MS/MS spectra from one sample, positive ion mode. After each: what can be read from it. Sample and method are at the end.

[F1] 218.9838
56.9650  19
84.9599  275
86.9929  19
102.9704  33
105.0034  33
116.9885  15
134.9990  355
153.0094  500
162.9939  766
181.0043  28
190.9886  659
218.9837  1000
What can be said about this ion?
Likely calcium adduct ion: CaC8H5NO4+. (p = 0.87). Elutes at 45 s. Energy setting: 35.

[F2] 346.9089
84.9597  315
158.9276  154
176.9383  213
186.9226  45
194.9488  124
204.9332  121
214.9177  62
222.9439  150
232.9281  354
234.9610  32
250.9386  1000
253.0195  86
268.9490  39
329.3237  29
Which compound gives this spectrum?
Reads as inorganic or metal-containing ion. (p = 0.80). Elutes at 44 s. Energy setting: 35.

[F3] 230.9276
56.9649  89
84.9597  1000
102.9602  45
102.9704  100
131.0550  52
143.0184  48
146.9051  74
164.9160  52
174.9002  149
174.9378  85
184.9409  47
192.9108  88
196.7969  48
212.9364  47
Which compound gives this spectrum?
Reads as inorganic or metal-containing ion. (p = 0.65) The spectrum may be mixed. Elutes at 45 s. Energy setting: 35.

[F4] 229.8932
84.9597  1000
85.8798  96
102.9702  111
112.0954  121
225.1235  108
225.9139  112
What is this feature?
Reads as inorganic or metal-containing ion. (p = 0.65). Elutes at 45 s. Energy setting: 35.

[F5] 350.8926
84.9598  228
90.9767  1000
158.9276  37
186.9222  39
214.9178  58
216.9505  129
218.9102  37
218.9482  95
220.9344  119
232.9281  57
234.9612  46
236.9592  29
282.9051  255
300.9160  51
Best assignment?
Reads as inorganic or metal-containing ion. (p = 0.80). Elutes at 46 s. Energy setting: 35.

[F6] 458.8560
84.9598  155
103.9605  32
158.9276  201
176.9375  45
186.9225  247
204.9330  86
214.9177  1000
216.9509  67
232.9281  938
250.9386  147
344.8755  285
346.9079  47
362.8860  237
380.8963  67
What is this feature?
Reads as inorganic or metal-containing ion. (p = 0.80). Elutes at 45 s. Energy setting: 35.

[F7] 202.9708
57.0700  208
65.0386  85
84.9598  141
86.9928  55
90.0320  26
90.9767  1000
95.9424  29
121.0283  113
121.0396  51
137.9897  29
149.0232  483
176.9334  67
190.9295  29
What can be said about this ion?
No confident formula. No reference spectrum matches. Elutes at 46 s. Energy setting: 35.

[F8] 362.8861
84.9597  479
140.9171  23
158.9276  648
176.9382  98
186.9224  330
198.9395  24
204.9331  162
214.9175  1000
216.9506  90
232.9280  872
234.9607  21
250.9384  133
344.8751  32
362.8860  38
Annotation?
Reads as inorganic or metal-containing ion. (p = 0.80). Elutes at 45 s. Energy setting: 35.

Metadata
Instrument: Thermo Orbitrap ID-X tribrid
Run type: pooled QC
Run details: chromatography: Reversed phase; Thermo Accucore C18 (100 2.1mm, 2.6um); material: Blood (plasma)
Data set: Metabolomics of COVID patients
